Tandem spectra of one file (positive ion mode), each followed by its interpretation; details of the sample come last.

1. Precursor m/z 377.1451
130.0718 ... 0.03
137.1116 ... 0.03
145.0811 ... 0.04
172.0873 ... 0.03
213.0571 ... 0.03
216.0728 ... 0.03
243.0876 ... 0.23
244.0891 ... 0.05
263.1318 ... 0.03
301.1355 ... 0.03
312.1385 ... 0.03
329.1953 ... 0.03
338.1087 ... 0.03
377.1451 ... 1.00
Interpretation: Tentatively Riboflavin, Cc1cc2nc3c(=O)[nH]c(=O)nc-3n(CC(O)C(O)C(O)CO)c2cc1C (C17H20N4O6, [M+H]+). Observed at 142 s.

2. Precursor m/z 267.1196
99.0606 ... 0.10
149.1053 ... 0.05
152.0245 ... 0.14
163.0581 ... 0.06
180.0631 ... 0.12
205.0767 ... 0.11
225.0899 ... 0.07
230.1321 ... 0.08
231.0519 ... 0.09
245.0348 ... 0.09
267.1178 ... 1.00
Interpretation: The ion is C12H20NaO5+. Another ion of the same compound would help confirm this. Observed at 148 s.

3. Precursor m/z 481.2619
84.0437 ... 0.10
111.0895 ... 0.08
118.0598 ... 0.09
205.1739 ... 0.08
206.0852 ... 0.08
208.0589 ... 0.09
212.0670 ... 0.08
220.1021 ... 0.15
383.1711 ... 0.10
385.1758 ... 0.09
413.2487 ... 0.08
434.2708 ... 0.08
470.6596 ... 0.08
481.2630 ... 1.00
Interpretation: The ion is C20H42NaO11+. Another ion of the same compound would help confirm this. Observed at 150 s.

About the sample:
Organism or sample type: Homo sapiens
Mass spectrometer: maXis
Extract: methanol-water (1:1)
Method: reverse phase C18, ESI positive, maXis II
Clinical group: liver cirrhosis
Material: feces
Data set: twin study
Tags: fecal, NAFLD, twins
